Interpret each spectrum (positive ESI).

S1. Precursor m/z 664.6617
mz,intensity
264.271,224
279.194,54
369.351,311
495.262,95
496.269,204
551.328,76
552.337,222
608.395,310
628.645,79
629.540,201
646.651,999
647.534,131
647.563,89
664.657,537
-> Ion formula C43H86NO3+; adduct and structure open. A better scan would help confirm this. RT = 553 s

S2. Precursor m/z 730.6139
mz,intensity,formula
135.117,17,
147.118,21,
161.131,20,
215.181,13,
233.228,15,
243.212,23,
259.244,16,
287.274,17,
327.231,44,C22H31O2+
367.337,149,C27H43+
369.353,999,C27H45+
385.347,25,
695.578,223,C49H75O2+ loss of H2O + NH3
730.615,652,C49H80NO3+ (precursor)
-> Likely the lipid CE 22:6;O (C49H76O3, [M+NH4]+). (p = 0.85). RT = 554 s

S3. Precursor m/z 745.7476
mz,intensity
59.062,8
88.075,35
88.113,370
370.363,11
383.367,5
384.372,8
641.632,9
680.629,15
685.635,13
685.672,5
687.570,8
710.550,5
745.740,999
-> Low-mass fragments fit 88.113 C5H14N+, 88.075 C4H10NO+. No confident formula. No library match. RT = 559 s

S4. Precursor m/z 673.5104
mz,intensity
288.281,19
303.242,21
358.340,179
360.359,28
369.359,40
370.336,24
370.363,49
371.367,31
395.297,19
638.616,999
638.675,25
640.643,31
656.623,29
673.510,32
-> Reads as inorganic or metal-containing ion. (p = 0.80). RT = 560 s

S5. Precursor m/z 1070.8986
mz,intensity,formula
184.073,10,
391.273,6,
413.266,484,C26H37O4+
414.267,7,
663.445,20,
679.615,14,
680.487,13,
680.620,541,C42H82NO5+
761.538,6,
969.824,7,
1070.891,999,C66H120NO9+ (precursor)
-> Best ion formula, uncertain: C66H120NO9+. Another ion of the same compound would help confirm this. (p = 0.54). RT = 562 s

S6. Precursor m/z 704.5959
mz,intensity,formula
135.117,21,
147.116,20,
161.132,23,
165.090,15,
233.224,13,
243.210,24,
257.227,19,
259.244,13,
273.255,14,
287.276,13,
301.214,40,
319.227,329,C20H31O3+
369.351,999,C27H45+
687.570,459,C47H75O3+ loss of NH3
-> Likely the lipid CE 20:5;O (C47H74O3, [M+NH4]+). (p = 0.88). RT = 568 s

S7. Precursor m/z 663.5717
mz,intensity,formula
135.116,18,
147.117,25,
161.131,23,
179.142,20,
243.211,22,
259.241,17,
277.217,126,C18H29O2+
295.227,349,C18H31O3+
369.353,999,C27H45+
439.204,23,
495.268,71,
551.332,58,
607.393,82,
663.571,502,C45H75O3+ (precursor)
-> Ion C45H75O3+, likely [M+H]+ of C45H74O3; structure open. Likely class: Steroids and steroid derivatives. (p = 0.99). RT = 571 s.
Chance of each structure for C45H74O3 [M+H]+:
  0.14 CCCCCc1oc(CCCCCCC(=O)OC2CCC3(C)C(=CCC4C3CCC3(C)C(C(C)CCCC(C)C)CCC43)C2)c(C)c1C
  0.86 something else

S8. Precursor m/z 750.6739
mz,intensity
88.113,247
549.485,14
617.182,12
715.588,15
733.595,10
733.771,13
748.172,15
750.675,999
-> Low-mass fragments fit 88.113 C5H14N+. Candidate ion formulas, none certain: C43H93NO6P+ (52% of fragment height). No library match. RT = 572 s

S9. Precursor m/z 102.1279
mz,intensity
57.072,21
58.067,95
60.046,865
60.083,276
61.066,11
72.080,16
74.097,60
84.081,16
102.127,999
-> Best ion formula, uncertain: C6H16N+. RT = 588 s

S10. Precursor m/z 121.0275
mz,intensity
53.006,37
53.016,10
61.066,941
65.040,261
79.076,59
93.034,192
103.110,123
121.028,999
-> Ion formula C7H5O2+; adduct and structure open. RT = 603 s

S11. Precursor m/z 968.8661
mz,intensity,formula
88.113,118,
373.212,10,
374.216,5,
577.516,10,C37H69O4+
625.526,10,
664.500,6,
690.516,5,
965.762,6,
968.861,999,C62H114NO6+ (precursor)
-> Best ion formula, uncertain: C62H114NO6+. A better scan would help confirm this. (p = 0.72). RT = 622 s

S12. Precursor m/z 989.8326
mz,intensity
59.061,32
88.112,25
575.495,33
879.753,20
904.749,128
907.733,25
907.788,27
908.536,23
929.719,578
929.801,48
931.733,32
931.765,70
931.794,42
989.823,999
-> Best ion formula, uncertain: C63H109N2O6+. Another ion of the same compound would help confirm this. RT = 625 s

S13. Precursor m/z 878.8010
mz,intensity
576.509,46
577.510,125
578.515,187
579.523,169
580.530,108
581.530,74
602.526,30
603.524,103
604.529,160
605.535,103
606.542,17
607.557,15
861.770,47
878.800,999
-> Neutral losses: NH3 to 861.770. No confident formula. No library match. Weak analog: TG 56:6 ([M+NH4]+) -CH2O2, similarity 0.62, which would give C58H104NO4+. RT = 628 s

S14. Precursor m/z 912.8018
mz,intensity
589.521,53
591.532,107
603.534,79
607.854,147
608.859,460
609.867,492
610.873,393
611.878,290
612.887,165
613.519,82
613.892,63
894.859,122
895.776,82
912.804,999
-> Best ion formula, uncertain: C58H106NO6+. Much of the strong signal is not assigned to this ion. RT = 629 s

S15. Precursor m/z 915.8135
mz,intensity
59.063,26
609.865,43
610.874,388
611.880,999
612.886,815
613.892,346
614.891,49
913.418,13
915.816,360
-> Best ion formula, uncertain: C57H107N2O6+. Another ion of the same compound would help confirm this. Much of the strong signal is not assigned to this ion. RT = 630 s

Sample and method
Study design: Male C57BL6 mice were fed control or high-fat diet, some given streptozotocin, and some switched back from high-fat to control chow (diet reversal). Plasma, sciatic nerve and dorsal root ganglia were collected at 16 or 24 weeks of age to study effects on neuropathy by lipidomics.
This injection: run type: pooled QC
Title: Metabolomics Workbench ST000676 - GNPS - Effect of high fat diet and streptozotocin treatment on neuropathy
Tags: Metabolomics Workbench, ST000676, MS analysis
